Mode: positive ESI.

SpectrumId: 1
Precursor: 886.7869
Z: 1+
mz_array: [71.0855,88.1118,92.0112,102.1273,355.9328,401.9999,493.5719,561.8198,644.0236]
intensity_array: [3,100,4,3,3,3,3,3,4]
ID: Best ion formula, uncertain: C56H104NO6+. A better scan would help confirm this. RT = 23.6 min CE 30.

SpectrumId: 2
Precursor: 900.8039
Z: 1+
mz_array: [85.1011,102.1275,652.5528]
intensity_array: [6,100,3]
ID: Small ions: 102.1275 C6H16N+, 85.1011 C6H13+. RT = 23.6 min CE 30.

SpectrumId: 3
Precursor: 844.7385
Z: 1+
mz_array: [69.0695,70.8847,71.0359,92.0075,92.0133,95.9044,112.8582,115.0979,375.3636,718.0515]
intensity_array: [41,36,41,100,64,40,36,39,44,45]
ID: Best ion formula, uncertain: C53H98NO6+. Much of the strong signal is not assigned to this ion. RT = 23.6 min CE 30.

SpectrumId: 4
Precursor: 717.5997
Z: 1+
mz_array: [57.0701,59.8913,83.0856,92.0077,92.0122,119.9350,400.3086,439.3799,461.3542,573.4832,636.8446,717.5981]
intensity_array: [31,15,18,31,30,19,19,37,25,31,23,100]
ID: Best ion formula, uncertain: C43H82NaO6+. A better scan would help confirm this. RT = 23.7 min CE 30.

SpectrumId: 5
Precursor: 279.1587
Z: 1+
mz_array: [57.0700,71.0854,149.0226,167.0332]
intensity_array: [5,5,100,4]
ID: [M+H]+ of C16H22O4; best candidate, uncertain: MEHP, CCCCC(CC)COC(=O)c1ccccc1C(=O)O. RT = 23.7 min CE 30.
Assigned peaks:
- m/z 149.0226 C8H5O3+
- m/z 71.0854 C5H11+
- m/z 57.0700 C4H9+
Possible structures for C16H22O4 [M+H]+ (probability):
- MEHP, CCCCC(CC)COC(=O)c1ccccc1C(=O)O (0.67)
- Octyl hydrogen phthalate, CCCCCCCCOC(=O)c1ccccc1C(=O)O (0.04)
- not listed (0.29)

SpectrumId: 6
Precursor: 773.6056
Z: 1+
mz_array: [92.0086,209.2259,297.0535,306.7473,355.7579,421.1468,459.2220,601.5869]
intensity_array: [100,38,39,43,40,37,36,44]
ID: Ion formula C46H86KO6+; adduct and structure open. Another ion of the same compound would help confirm this. Much of the strong signal is not assigned to this ion. RT = 23.7 min CE 30.

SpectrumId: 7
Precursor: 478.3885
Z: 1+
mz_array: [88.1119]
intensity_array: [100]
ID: Best ion formula, uncertain: C29H52NO4+. RT = 23.7 min CE 30.
Assigned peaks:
- m/z 88.1119 C5H14N+

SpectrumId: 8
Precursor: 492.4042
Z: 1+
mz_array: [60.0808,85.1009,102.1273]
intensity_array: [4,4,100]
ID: Best ion formula, uncertain: C30H54NO4+. RT = 23.7 min CE 30.
Assigned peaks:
- m/z 85.1009 C6H13+

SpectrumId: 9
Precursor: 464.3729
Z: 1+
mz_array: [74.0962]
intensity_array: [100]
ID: Best ion formula, uncertain: C28H50NO4+. RT = 23.7 min CE 30.
Assigned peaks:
- m/z 74.0962 C4H12N+

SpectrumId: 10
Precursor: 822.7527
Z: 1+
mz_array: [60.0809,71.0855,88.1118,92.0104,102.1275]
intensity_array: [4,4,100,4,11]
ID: Best ion formula, uncertain: C51H100NO6+. RT = 23.7 min CE 30.

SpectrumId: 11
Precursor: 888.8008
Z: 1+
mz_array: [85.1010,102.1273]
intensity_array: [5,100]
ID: Best ion formula, uncertain: C56H106NO6+. RT = 23.7 min CE 30.
Assigned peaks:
- m/z 85.1010 C6H13+

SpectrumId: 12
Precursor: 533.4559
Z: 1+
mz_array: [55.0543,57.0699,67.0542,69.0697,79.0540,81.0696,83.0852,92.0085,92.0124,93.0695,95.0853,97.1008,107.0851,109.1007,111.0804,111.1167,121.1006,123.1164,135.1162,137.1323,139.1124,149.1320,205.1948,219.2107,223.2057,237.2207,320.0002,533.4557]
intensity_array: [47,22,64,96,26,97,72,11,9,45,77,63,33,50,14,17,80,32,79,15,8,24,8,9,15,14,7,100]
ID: Best ion formula, uncertain: C34H61O4+. RT = 23.7 min CE 30.
Assigned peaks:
- m/z 533.4557 C34H61O4+ precursor
- m/z 237.2207 C16H29O+
- m/z 223.2057 C15H27O+
- m/z 219.2107 C16H27+
- m/z 205.1948 C15H25+
- m/z 149.1320 C11H17+
- m/z 137.1323 C10H17+
- m/z 135.1162 C10H15+
- m/z 123.1164 C9H15+
- m/z 121.1006 C9H13+
- m/z 111.1167 C8H15+
- m/z 111.0804 C7H11O+
- m/z 109.1007 C8H13+
- m/z 107.0851 C8H11+
- m/z 97.1008 C7H13+
- m/z 95.0853 C7H11+
- m/z 93.0695 C7H9+
- m/z 83.0852 C6H11+
- m/z 81.0696 C6H9+
- m/z 79.0540 C6H7+
- m/z 69.0697 C5H9+
- m/z 67.0542 C5H7+
- m/z 57.0699 C4H9+
- m/z 55.0543 C4H7+

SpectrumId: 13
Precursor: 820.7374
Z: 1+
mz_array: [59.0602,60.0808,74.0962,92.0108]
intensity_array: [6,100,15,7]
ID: Best ion formula, uncertain: C51H98NO6+. RT = 23.8 min CE 30.

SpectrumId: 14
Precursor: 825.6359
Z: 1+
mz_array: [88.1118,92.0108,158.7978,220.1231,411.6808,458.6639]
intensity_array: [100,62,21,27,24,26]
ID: Ion formula C50H90KO6+; adduct and structure open. Another ion of the same compound would help confirm this. Much of the strong signal is not assigned to this ion. RT = 23.8 min CE 30.

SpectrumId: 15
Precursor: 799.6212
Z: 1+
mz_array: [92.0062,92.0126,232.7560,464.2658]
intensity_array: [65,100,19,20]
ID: Ion formula C48H88KO6+; adduct and structure open. Another ion of the same compound would help confirm this. Much of the strong signal is not assigned to this ion. RT = 23.8 min CE 30.

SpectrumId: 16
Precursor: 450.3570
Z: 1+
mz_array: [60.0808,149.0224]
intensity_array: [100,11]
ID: Ion formula C27H48NO4+; adduct and structure open. A better scan would help confirm this. RT = 23.8 min CE 30.
Assigned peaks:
- m/z 149.0224 C8H5O3+
- m/z 60.0808 C3H10N+

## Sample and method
Species: Mus musculus
Mass spectrometer: Thermo Q Exactive Orbitrap
Treatment: branched-chain fatty acid mix (iso-FA 16:0, iso-FA 17:0, anteiso-FA 17:0)
Genotype: wild type
Time: 96 h
Strain: 3T3-L1
Dose: 100 uM
Material: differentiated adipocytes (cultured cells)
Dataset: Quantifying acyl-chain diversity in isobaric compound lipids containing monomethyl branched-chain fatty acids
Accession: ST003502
